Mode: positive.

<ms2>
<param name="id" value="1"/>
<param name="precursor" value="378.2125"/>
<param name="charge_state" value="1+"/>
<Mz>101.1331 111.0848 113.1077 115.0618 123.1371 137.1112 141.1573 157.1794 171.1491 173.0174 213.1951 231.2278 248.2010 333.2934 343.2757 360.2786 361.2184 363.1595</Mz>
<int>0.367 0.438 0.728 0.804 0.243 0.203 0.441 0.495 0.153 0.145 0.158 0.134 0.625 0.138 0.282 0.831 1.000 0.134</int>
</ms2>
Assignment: Tentative composition C17H32NO8+. Another ion of the same compound would help confirm this. Much of the strong signal is not assigned to this ion. Retention time: 150 s.

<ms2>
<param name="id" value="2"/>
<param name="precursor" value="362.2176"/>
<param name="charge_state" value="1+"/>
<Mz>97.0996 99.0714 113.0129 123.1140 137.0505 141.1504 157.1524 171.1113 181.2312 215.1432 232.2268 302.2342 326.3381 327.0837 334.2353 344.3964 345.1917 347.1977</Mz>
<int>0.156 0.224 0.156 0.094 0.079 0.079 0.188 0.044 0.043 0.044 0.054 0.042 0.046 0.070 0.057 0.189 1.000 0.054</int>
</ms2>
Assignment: Mass differences fit NH3 to 345.1917. Composition C17H32NO7+; not identified further. A better scan would help confirm this. Retention time: 150 s.
Ranked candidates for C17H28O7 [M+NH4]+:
10% [6-oxo-6-(2-prop-2-enoyloxyethoxy)hexyl] 6-hydroxyhexanoate, C=CC(=O)OCCOC(=O)CCCCCOC(=O)CCCCCO
4% C=CC(=O)OCCCOC(C1COC(C)(C)O1)C1COC(C)(C)O1
86% none of these

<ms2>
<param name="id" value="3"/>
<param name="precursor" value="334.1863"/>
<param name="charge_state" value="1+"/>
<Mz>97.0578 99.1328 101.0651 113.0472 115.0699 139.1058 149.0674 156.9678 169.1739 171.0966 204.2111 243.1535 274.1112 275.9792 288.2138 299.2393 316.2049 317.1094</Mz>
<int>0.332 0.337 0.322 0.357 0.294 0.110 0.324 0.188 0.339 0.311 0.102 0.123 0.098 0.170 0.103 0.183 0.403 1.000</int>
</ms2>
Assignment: Composition C15H28NO7+; not identified further. A better scan would help confirm this. Much of the strong signal is not assigned to this ion. Retention time: 150 s.

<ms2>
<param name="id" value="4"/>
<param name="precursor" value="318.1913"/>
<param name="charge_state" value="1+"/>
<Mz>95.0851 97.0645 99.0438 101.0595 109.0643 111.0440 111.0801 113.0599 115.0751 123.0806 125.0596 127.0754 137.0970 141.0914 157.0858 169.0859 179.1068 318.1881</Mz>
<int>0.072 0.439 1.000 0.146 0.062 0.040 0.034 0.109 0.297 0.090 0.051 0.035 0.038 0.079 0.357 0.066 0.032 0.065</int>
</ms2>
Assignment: Fragments: 157.0858 C8H13O3+, 115.0751 C6H11O2+, 113.0599 C6H9O2+, 101.0595 C5H9O2+, 99.0438 C5H7O2+, 97.0645 C6H9O+. Likely formula C15H24O6 ([M+NH4]+, ion C15H28NO6+). Retention time: 151 s.
Ranked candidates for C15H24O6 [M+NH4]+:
11% CC=COC1C(C2COC(C)(C)O2)OC2OC(C)(C)OC21
89% none of these

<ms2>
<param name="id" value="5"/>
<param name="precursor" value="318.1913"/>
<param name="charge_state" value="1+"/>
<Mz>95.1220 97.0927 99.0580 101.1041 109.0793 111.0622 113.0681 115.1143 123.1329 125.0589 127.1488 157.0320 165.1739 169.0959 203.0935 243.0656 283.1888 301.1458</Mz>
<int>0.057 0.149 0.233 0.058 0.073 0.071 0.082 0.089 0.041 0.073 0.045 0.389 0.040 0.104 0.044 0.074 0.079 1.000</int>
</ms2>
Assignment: Composition C15H28NO6+; not identified further. A better scan would help confirm this. Much of the strong signal is not assigned to this ion. Retention time: 151 s.

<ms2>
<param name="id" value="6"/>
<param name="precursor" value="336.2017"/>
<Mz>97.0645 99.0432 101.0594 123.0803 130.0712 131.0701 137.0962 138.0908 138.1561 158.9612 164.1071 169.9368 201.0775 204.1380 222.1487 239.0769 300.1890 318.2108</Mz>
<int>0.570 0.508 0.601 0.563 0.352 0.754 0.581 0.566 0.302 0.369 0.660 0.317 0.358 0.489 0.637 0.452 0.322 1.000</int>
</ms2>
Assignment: Tentative composition C15H30NO7+. Another ion of the same compound would help confirm this. Retention time: 151 s.

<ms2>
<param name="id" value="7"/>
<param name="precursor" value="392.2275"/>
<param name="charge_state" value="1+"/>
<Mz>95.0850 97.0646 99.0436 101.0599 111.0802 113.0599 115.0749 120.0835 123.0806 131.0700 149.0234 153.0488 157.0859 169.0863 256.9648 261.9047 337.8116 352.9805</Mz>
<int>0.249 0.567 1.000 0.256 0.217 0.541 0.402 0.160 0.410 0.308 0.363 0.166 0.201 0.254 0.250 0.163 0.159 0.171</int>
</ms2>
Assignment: Fragment formulas: 123.0806 C8H11O+, 113.0599 C6H9O2+, 99.0436 C5H7O2+, 97.0646 C6H9O+. Tentative composition C18H34NO8+. Retention time: 153 s.

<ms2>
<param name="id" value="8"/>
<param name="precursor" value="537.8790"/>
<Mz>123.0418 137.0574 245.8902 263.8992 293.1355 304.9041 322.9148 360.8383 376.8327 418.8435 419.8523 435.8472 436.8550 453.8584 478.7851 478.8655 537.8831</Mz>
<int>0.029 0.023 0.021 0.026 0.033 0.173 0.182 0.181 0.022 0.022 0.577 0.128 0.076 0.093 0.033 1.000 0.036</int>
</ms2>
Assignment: Likely inorganic or metal-containing ion. Retention time: 156 s.

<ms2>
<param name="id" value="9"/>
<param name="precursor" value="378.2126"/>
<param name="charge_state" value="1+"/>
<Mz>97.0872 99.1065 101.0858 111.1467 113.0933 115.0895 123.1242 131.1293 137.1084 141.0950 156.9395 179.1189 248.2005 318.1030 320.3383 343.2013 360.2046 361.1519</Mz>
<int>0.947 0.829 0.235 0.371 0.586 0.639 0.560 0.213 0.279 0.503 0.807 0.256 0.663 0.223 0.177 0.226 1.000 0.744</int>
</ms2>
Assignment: By mass alone: 131.1293 C5H15N4+. Retention time: 159 s.

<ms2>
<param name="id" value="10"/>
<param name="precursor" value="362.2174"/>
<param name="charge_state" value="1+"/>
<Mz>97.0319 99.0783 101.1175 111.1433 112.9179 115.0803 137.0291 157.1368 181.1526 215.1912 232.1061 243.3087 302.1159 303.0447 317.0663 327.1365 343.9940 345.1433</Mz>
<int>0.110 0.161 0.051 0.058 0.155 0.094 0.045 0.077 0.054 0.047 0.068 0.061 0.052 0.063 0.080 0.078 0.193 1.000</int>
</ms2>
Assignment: Tentative composition C17H32NO7+. A better scan would help confirm this. Much of the strong signal is not assigned to this ion. Retention time: 160 s.

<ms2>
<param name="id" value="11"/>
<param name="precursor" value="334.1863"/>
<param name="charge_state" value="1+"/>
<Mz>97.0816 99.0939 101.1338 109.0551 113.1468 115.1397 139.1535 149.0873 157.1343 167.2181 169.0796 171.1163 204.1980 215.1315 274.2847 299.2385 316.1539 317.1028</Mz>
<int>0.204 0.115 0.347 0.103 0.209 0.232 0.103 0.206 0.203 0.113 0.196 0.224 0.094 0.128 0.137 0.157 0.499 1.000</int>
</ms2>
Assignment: Composition C15H28NO7+; not identified further. A better scan would help confirm this. Retention time: 161 s.

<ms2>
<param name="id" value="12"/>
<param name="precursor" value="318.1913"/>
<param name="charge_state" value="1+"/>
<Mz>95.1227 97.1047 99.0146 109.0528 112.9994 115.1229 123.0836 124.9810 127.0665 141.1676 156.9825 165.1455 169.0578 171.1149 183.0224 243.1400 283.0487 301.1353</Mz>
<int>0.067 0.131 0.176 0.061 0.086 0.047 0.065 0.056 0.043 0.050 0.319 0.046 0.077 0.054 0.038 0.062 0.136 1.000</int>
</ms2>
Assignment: Composition C15H28NO6+; not identified further. A better scan would help confirm this. Much of the strong signal is not assigned to this ion. Retention time: 161 s.

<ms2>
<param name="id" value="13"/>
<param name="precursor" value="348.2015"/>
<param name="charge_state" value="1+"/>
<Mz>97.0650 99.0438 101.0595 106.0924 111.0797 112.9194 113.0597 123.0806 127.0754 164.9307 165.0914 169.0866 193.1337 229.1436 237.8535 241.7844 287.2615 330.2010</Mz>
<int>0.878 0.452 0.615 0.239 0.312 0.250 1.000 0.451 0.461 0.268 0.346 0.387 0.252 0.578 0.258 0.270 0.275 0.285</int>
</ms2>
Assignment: Tentative composition C16H30NO7+. Retention time: 163 s.
Ranked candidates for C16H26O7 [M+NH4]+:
14% Tetraethylene glycol dimethacrylate, C=C(C)C(=O)OCCOCCOCCOCCOC(=O)C(=C)C
4% CCOC(=O)C=CC1OC(C)(C)OC1C(O)C1COC(C)(C)O1
82% none of these

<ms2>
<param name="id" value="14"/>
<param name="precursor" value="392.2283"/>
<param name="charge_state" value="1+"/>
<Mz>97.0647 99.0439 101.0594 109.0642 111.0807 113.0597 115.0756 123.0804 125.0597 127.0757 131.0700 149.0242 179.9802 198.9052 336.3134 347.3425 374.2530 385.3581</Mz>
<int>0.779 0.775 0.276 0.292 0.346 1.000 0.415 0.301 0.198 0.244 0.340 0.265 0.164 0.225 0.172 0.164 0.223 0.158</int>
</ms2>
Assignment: Fragment formulas: 115.0756 C6H11O2+, 113.0597 C6H9O2+, 99.0439 C5H7O2+, 97.0647 C6H9O+. Tentative composition C18H34NO8+. Retention time: 164 s.

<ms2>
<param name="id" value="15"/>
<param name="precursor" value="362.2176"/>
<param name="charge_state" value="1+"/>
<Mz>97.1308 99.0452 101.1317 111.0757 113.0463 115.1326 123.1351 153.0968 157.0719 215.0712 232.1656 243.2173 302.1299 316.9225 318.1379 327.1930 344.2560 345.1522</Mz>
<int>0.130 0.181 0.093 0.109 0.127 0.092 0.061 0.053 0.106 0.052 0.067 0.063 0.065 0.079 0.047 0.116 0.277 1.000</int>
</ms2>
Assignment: Tentative composition C17H32NO7+. A better scan would help confirm this. Retention time: 169 s.

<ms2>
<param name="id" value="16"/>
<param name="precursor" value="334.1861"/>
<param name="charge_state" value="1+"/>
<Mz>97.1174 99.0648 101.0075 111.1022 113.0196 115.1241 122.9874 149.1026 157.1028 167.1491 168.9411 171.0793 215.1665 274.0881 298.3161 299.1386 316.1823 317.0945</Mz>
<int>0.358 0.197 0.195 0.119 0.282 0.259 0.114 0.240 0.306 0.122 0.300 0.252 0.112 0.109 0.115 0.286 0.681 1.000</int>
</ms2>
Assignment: Composition C15H28NO7+; not identified further. A better scan would help confirm this. Much of the strong signal is not assigned to this ion. Retention time: 170 s.

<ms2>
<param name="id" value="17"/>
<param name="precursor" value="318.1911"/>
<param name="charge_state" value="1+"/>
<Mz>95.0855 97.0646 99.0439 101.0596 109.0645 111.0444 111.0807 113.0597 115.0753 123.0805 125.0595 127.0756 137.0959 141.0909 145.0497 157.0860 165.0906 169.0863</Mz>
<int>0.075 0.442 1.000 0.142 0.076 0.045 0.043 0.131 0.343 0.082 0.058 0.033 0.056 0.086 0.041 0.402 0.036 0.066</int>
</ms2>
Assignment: Assigned ions: 157.0860 C8H13O3+, 99.0439 C5H7O2+, 97.0646 C6H9O+. Likely formula C15H24O6 ([M+NH4]+, ion C15H28NO6+). Retention time: 170 s.
Ranked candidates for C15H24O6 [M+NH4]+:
11% CC=COC1C(C2COC(C)(C)O2)OC2OC(C)(C)OC21
89% none of these

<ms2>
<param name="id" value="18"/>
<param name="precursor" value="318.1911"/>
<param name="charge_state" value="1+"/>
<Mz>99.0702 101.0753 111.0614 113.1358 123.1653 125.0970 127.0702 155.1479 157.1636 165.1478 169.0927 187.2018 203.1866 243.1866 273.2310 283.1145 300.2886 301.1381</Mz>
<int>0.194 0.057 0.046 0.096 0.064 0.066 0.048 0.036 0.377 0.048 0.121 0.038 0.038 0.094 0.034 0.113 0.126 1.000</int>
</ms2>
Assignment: Composition C15H28NO6+; not identified further. A better scan would help confirm this. Much of the strong signal is not assigned to this ion. Retention time: 170 s.

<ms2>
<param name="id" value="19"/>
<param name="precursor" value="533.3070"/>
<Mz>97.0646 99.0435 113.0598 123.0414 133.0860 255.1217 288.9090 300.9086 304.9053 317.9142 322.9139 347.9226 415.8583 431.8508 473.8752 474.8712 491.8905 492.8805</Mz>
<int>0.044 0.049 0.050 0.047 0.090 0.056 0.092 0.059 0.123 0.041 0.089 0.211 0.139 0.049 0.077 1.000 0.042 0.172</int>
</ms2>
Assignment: By mass alone: 133.0860 C6H13O3+, 113.0598 C6H9O2+. Retention time: 173 s.

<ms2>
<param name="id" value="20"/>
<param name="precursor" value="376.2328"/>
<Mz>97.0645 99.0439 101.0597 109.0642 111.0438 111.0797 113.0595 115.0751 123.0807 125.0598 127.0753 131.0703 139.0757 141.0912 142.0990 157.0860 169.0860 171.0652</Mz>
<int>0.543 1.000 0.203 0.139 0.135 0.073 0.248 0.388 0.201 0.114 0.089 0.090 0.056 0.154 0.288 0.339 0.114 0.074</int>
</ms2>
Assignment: Likely formula C18H30O7 ([M+NH4]+, ion C18H34NO7+). Another ion of the same compound would help confirm this. Retention time: 174 s.

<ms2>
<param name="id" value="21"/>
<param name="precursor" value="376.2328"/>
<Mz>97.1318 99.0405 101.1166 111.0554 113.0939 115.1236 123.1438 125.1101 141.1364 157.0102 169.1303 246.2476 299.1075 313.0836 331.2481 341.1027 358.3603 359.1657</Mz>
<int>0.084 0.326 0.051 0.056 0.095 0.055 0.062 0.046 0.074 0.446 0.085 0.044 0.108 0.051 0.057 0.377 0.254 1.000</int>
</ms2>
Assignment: Tentative composition C18H34NO7+. Another ion of the same compound would help confirm this. Much of the strong signal is not assigned to this ion. Retention time: 175 s.

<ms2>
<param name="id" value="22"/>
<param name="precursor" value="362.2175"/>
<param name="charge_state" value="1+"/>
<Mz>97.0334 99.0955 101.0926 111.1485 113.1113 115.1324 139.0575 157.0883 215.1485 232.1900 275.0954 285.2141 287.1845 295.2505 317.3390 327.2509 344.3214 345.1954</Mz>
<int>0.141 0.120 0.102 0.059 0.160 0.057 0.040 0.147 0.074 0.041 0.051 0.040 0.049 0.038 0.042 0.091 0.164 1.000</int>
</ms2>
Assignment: Composition C17H32NO7+; not identified further. A better scan would help confirm this. Retention time: 177 s.

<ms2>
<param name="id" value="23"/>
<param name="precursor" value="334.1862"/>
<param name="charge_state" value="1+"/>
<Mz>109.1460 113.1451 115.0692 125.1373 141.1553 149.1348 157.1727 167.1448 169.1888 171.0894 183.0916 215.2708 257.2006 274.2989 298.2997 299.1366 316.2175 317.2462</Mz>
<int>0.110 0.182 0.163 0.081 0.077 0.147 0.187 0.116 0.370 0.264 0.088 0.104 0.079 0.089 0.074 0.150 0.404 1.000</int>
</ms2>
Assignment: Composition C15H28NO7+; not identified further. A better scan would help confirm this. Much of the strong signal is not assigned to this ion. Retention time: 177 s.

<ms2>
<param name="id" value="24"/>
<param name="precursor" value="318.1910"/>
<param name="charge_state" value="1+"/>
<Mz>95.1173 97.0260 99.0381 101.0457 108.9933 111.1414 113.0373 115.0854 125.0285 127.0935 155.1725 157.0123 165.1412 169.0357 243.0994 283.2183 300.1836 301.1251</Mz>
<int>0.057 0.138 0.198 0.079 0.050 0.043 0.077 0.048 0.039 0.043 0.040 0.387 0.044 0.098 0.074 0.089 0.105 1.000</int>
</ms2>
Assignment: Composition C15H28NO6+; not identified further. A better scan would help confirm this. Much of the strong signal is not assigned to this ion. Retention time: 178 s.

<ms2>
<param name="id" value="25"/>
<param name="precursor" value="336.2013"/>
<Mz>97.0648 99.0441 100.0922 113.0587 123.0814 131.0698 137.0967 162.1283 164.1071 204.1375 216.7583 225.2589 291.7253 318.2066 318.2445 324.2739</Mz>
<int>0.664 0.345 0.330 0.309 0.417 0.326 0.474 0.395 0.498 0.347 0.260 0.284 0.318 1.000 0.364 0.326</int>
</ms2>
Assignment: Composition C15H30NO7+; not identified further. Another ion of the same compound would help confirm this. Retention time: 180 s.

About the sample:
MS platform: LTQ Velos ETD
Run type: blank
Method: LC-MS/MS lipidomics positive mode
Study: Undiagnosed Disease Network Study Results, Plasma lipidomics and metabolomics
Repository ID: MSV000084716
